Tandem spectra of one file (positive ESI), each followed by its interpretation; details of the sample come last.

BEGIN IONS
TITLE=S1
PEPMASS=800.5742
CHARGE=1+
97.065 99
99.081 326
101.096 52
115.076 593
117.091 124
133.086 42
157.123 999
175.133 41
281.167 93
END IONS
Tentative composition C40H82NO14+. tR 6.7 min.
Annotated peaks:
  175.133: C9H19O3+
  157.123: C9H17O2+
  133.086: C6H13O3+
  117.091: C6H13O2+
  115.076: C6H11O2+
  101.096: C6H13O+
  99.081: C6H11O+
  97.065: C6H9O+

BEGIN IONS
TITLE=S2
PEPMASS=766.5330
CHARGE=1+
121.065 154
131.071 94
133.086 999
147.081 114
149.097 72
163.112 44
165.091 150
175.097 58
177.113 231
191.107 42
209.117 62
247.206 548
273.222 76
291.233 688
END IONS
[M+NH4]+ of C39H72O13; a weak lead is CCCCCCCCCc1ccc(OCCOCCOCCOCCOCCOCCOCCOCCOCCOCCOCCOCCO)cc1 or something close to it. tR 6.5 min.
Chance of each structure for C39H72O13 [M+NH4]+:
  CCCCCCCCCc1ccc(OCCOCCOCCOCCOCCOCCOCCOCCOCCOCCOCCOCCO)cc1: 0.36
  CCC(C)CCC(CC)c1ccc(OCCOCCOCCOCCOCCOCCOCCOCCOCCOCCOCCOCCO)cc1: 0.04
  CCCCCCC(C)(C)c1ccc(OCCOCCOCCOCCOCCOCCOCCOCCOCCOCCOCCOCCO)cc1: 0.03
  other: 0.57
Annotated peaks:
  291.233: C19H31O2+
  273.222: C19H29O+
  247.206: C17H27O+
  209.117: C12H17O3+
  191.107: C12H15O2+
  177.113: C8H17O4+
  175.097: C8H15O4+
  165.091: C10H13O2+
  163.112: C11H15O+
  149.097: C10H13O+
  147.081: C10H11O+
  133.086: C6H13O3+
  131.071: C6H11O3+
  121.065: C8H9O+

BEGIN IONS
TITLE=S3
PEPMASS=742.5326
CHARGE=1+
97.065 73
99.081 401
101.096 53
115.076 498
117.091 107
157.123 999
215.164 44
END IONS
Likely formula C37H72O13 ([M+NH4]+, ion C37H76NO13+). tR 6.4 min.
Annotated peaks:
  215.164: C12H23O3+
  157.123: C9H17O2+
  117.091: C6H13O2+
  115.076: C6H11O2+
  101.096: C6H13O+
  99.081: C6H11O+
  97.065: C6H9O+

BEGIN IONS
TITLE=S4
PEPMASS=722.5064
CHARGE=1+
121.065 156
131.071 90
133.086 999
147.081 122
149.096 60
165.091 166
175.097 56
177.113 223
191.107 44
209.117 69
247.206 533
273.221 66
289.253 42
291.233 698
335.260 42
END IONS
[M+NH4]+ of C37H68O12; a weak lead is CCCCCCCCCc1ccc(OCCOCCOCCOCCOCCOCCOCCOCCOCCOCCOCCO)cc1 or something close to it. Class: Phenol ethers. tR 6.5 min.
Chance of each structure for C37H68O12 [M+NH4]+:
  CCCCCCCCCc1ccc(OCCOCCOCCOCCOCCOCCOCCOCCOCCOCCOCCO)cc1: 0.39
  CCCCCCC(C)(C)c1ccc(OCCOCCOCCOCCOCCOCCOCCOCCOCCOCCOCCO)cc1: 0.05
  CCC(C)CCC(CC)c1ccc(OCCOCCOCCOCCOCCOCCOCCOCCOCCOCCOCCO)cc1: 0.05
  CCCCCC(C)(CC)c1ccc(OCCOCCOCCOCCOCCOCCOCCOCCOCCOCCOCCO)cc1: 0.04
  other: 0.47
Annotated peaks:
  335.260: C21H35O3+
  291.233: C19H31O2+
  289.253: C20H33O+
  273.221: C19H29O+
  247.206: C17H27O+
  209.117: C12H17O3+
  191.107: C12H15O2+
  177.113: C8H17O4+
  175.097: C8H15O4+
  165.091: C10H13O2+
  149.096: C10H13O+
  147.081: C10H11O+
  133.086: C6H13O3+
  131.071: C6H11O3+
  121.065: C8H9O+

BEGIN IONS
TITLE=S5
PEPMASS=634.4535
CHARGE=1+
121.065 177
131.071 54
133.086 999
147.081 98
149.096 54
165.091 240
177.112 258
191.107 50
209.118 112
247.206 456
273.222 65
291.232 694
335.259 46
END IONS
[M+NH4]+ of C33H60O10; best candidate, uncertain: Nonoxynol-9, CCCCCCCCCc1ccc(OCCOCCOCCOCCOCCOCCOCCOCCOCCO)cc1. tR 6.7 min.
Chance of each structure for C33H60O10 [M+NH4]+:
  Nonoxynol-9, CCCCCCCCCc1ccc(OCCOCCOCCOCCOCCOCCOCCOCCOCCO)cc1: 0.52
  CCC(C)CCC(CC)c1ccc(OCCOCCOCCOCCOCCOCCOCCOCCOCCO)cc1: 0.07
  CCC(C)CC(C)(CC)c1ccc(OCCOCCOCCOCCOCCOCCOCCOCCOCCO)cc1: 0.06
  CCCCCCC(C)(C)c1ccc(OCCOCCOCCOCCOCCOCCOCCOCCOCCO)cc1: 0.05
  other: 0.30
Annotated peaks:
  335.259: C21H35O3+
  291.232: C19H31O2+
  273.222: C19H29O+
  247.206: C17H27O+
  209.118: C12H17O3+
  191.107: C12H15O2+
  177.112: C8H17O4+
  165.091: C10H13O2+
  149.096: C10H13O+
  147.081: C10H11O+
  133.086: C6H13O3+
  131.071: C6H11O3+
  121.065: C8H9O+

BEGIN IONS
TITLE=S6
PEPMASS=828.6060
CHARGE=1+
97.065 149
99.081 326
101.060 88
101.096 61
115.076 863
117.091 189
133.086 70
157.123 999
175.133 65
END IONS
Fragments with one fitting formula: 157.123 C9H17O2+, 133.086 C6H13O3+, 117.091 C6H13O2+, 115.076 C6H11O2+, 101.096 C6H13O+, 101.060 C5H9O2+, 99.081 C6H11O+, 97.065 C6H9O+. tR 6.5 min.

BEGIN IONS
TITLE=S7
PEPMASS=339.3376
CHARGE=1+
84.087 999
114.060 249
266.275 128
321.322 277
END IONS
Tentative composition C21H43N2O+. This scan alone may not settle the call. Much of the strong signal is not assigned to this ion. tR 6.9 min.

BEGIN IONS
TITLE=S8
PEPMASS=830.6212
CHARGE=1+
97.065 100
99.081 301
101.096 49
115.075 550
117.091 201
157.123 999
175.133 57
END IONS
Tentative composition C42H88NO14+. tR 6.5 min.
Chance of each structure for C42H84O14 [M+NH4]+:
  C=CCOCC(C)OCC(C)OCC(C)OCC(C)OCC(C)OCC(C)OCC(C)OCC(C)OCC(C)OCC(C)OCC(C)OCC(C)OCC(C)O (in silico): 0.15
  other: 0.85
Annotated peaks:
  175.133: C9H19O3+
  157.123: C9H17O2+
  117.091: C6H13O2+
  115.075: C6H11O2+
  101.096: C6H13O+
  99.081: C6H11O+
  97.065: C6H9O+

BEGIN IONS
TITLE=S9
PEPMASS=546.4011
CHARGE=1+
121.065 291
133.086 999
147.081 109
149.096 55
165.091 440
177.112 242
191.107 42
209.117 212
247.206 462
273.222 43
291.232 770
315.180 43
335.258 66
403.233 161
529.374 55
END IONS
[M+NH4]+ of C29H52O8; a weak lead is CCCCCCCCCc1ccc(OCCOCCOCCOCCOCCOCCOCCO)cc1 or something close to it. tR 6.9 min.
Chance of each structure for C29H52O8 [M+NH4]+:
  CCCCCCCCCc1ccc(OCCOCCOCCOCCOCCOCCOCCO)cc1: 0.21
  CCCCCCC(C)(C)c1ccc(OCCOCCOCCOCCOCCOCCOCCO)cc1: 0.17
  other: 0.62
Annotated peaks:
  529.374: C29H53O8+ (loss of NH3)
  403.233: C20H35O8+
  315.180: C16H27O6+
  291.232: C19H31O2+
  273.222: C19H29O+
  247.206: C17H27O+
  209.117: C12H17O3+
  191.107: C12H15O2+
  165.091: C10H13O2+
  149.096: C10H13O+
  147.081: C10H11O+
  121.065: C8H9O+

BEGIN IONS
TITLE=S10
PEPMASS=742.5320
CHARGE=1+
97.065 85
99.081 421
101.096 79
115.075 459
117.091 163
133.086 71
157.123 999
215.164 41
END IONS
Likely formula C37H72O13 ([M+NH4]+, ion C37H76NO13+). tR 6.5 min.
Annotated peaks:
  215.164: C12H23O3+
  157.123: C9H17O2+
  133.086: C6H13O3+
  117.091: C6H13O2+
  115.075: C6H11O2+
  101.096: C6H13O+
  99.081: C6H11O+
  97.065: C6H9O+

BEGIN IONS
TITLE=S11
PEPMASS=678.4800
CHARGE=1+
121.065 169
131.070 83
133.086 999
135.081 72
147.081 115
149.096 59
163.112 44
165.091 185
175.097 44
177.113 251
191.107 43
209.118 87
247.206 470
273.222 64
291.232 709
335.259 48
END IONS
[M+NH4]+ of C35H64O11; a weak lead is CCCCCCCCCc1ccc(OCCOCCOCCOCCOCCOCCOCCOCCOCCOCCO)cc1 or something close to it. Class: Phenol ethers. tR 6.4 min.
Chance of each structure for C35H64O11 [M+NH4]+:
  CCCCCCCCCc1ccc(OCCOCCOCCOCCOCCOCCOCCOCCOCCOCCO)cc1: 0.34
  CC(C)CC(C)CC(C)c1ccc(OCCOCCOCCOCCOCCOCCOCCOCCOCCOCCO)cc1: 0.06
  CCC(C)CCC(CC)c1ccc(OCCOCCOCCOCCOCCOCCOCCOCCOCCOCCO)cc1: 0.06
  CCCCCCC(C)(C)c1ccc(OCCOCCOCCOCCOCCOCCOCCOCCOCCOCCO)cc1: 0.04
  CC(C)CCCCCCc1ccc(OCCOCCOCCOCCOCCOCCOCCOCCOCCOCCO)cc1: 0.03
  other: 0.47
Annotated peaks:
  335.259: C21H35O3+
  291.232: C19H31O2+
  273.222: C19H29O+
  247.206: C17H27O+
  209.118: C12H17O3+
  191.107: C12H15O2+
  177.113: C8H17O4+
  175.097: C8H15O4+
  165.091: C10H13O2+
  163.112: C11H15O+
  149.096: C10H13O+
  147.081: C10H11O+
  135.081: C9H11O+
  133.086: C6H13O3+
  131.070: C6H11O3+
  121.065: C8H9O+

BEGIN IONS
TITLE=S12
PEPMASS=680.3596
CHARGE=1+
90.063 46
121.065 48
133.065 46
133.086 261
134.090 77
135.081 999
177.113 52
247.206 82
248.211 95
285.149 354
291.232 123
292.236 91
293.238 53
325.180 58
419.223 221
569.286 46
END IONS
[M+NH4]+ of C42H46O7; best candidate, uncertain: CC(C)(c1ccc(O)cc1)c1ccc(OCC(O)COc2ccc(C(C)(C)c3ccc(OCC(O)COc4ccccc4)cc3)cc2)cc1. Class: Benzene and substituted derivatives. tR 6.5 min.
Chance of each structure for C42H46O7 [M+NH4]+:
  CC(C)(c1ccc(O)cc1)c1ccc(OCC(O)COc2ccc(C(C)(C)c3ccc(OCC(O)COc4ccccc4)cc3)cc2)cc1: 0.53
  other: 0.47
Annotated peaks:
  419.223: C27H31O4+
  325.180: C21H25O3+
  291.232: C19H31O2+
  285.149: C18H21O3+
  247.206: C17H27O+
  135.081: C9H11O+
  133.065: C9H9O+
  121.065: C8H9O+

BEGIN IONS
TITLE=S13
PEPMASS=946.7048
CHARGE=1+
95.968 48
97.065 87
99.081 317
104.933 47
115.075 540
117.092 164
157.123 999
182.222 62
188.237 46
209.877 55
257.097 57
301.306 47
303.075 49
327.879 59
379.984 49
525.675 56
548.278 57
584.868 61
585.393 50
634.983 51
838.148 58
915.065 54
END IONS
Fragments with one fitting formula: 157.123 C9H17O2+, 117.092 C6H13O2+, 115.075 C6H11O2+, 99.081 C6H11O+, 97.065 C6H9O+. tR 7.0 min.

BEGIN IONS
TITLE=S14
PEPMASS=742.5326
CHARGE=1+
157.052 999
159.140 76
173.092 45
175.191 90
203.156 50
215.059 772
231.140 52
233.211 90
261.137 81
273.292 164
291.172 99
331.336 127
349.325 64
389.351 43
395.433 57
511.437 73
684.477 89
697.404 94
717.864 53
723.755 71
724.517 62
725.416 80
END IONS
Tentative composition C37H76NO13+. This scan alone may not settle the call. tR 6.4 min.
Annotated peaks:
  331.336: C24H43+
  233.211: C13H29O3+
  215.059: C12H9NO3+•
  157.052: C10H7NO+•

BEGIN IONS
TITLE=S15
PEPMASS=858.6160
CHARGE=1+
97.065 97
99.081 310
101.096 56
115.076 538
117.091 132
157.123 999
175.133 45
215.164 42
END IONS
Fragments with one fitting formula: 157.123 C9H17O2+, 117.091 C6H13O2+, 115.076 C6H11O2+, 101.096 C6H13O+, 99.081 C6H11O+, 97.065 C6H9O+. tR 6.9 min.

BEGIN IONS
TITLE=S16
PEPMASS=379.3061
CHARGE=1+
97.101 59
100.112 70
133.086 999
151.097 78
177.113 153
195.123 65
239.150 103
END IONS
[M+H]+ of C20H42O6; a weak lead is 2-[2-[2-[2-(2-decoxyethoxy)ethoxy]ethoxy]ethoxy]ethanol, CCCCCCCCCCOCCOCCOCCOCCOCCO or something close to it. tR 6.4 min.
Chance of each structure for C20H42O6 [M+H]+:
  2-[2-[2-[2-(2-decoxyethoxy)ethoxy]ethoxy]ethoxy]ethanol, CCCCCCCCCCOCCOCCOCCOCCOCCO: 0.58
  CCCCCCC(C)CCOCCOCCOCCOCCOCCO: 0.03
  CCCCCC(C)CCCOCCOCCOCCOCCOCCO: 0.03
  other: 0.36
Annotated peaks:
  239.150: C10H23O6+
  195.123: C8H19O5+
  177.113: C8H17O4+
  151.097: C6H15O4+
  133.086: C6H13O3+
  97.101: C7H13+

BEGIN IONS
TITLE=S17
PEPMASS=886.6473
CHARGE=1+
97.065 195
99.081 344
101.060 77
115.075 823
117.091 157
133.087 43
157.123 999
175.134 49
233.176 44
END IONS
Fragments with one fitting formula: 157.123 C9H17O2+, 117.091 C6H13O2+, 115.075 C6H11O2+, 101.060 C5H9O2+, 99.081 C6H11O+, 97.065 C6H9O+. tR 6.7 min.

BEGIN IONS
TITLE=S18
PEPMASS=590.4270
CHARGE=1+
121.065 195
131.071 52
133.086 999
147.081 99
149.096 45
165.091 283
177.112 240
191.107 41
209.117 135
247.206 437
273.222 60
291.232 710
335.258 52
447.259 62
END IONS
[M+NH4]+ of C31H56O9; a weak lead is CCCCCCCCCc1ccc(OCCOCCOCCOCCOCCOCCOCCOCCO)cc1 or something close to it. tR 6.7 min.
Chance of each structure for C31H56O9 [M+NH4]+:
  CCCCCCCCCc1ccc(OCCOCCOCCOCCOCCOCCOCCOCCO)cc1: 0.32
  CCCCCCC(C)(C)c1ccc(OCCOCCOCCOCCOCCOCCOCCOCCO)cc1: 0.06
  CCC(C)CCC(CC)c1ccc(OCCOCCOCCOCCOCCOCCOCCOCCO)cc1: 0.04
  CCCCC(CCCC)c1ccc(OCCOCCOCCOCCOCCOCCOCCOCCO)cc1: 0.04
  CCCCCC(C)(CC)c1ccc(OCCOCCOCCOCCOCCOCCOCCOCCO)cc1: 0.03
  other: 0.51
Annotated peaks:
  447.259: C22H39O9+
  291.232: C19H31O2+
  273.222: C19H29O+
  247.206: C17H27O+
  209.117: C12H17O3+
  191.107: C12H15O2+
  165.091: C10H13O2+
  149.096: C10H13O+
  147.081: C10H11O+
  131.071: C6H11O3+
  121.065: C8H9O+

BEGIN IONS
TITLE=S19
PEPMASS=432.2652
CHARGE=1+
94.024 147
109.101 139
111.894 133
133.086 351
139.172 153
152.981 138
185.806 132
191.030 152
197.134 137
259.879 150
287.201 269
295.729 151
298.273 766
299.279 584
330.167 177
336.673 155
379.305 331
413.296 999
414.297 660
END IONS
Fragments with one fitting formula: 133.086 C6H13O3+, 109.101 C8H13+. Often a marker: 133.086 (polyethylene glycol unit); isomers are possible. tR 6.9 min.

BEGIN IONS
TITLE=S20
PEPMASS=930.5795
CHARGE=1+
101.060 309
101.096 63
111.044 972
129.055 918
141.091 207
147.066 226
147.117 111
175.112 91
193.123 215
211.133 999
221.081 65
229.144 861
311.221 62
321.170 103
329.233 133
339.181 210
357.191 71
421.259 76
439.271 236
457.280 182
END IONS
Likely formula C48H80O16 ([M+NH4]+, ion C48H84NO16+). tR 6.8 min.
Annotated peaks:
  457.280: C24H41O8+
  439.271: C24H39O7+
  421.259: C24H37O6+
  357.191: C18H29O7+
  339.181: C18H27O6+
  329.233: C18H33O5+
  321.170: C18H25O5+
  311.221: C18H31O4+
  229.144: C12H21O4+
  221.081: C12H13O4+
  211.133: C12H19O3+
  193.123: C12H17O2+
  175.112: C12H15O+
  147.117: C11H15+
  147.066: C6H11O4+
  141.091: C8H13O2+
  129.055: C6H9O3+
  111.044: C6H7O2+
  101.096: C6H13O+
  101.060: C5H9O2+

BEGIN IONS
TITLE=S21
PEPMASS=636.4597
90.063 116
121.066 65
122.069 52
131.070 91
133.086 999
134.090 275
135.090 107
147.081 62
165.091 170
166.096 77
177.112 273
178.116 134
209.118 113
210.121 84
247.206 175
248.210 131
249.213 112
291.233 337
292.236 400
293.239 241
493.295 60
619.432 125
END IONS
[M+NH4]+ of C33H60O10; probably Nonoxynol-9, CCCCCCCCCc1ccc(OCCOCCOCCOCCOCCOCCOCCOCCOCCO)cc1 or a near isomer. The selected precursor is its M+2 isotope peak. tR 6.7 min.

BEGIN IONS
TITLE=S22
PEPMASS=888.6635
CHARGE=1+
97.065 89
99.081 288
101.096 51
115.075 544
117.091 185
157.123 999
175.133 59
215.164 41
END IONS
Fragments with one fitting formula: 157.123 C9H17O2+, 117.091 C6H13O2+, 115.075 C6H11O2+, 101.096 C6H13O+, 99.081 C6H11O+, 97.065 C6H9O+. tR 6.8 min.

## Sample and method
Organism: Homo sapiens
MS platform: LTQ Orbitrap Velos
Material: cells
Time: 48 h
Strain: HEK293T
Treatment: viral protein NSP5 C145A mutant plasmid
Study: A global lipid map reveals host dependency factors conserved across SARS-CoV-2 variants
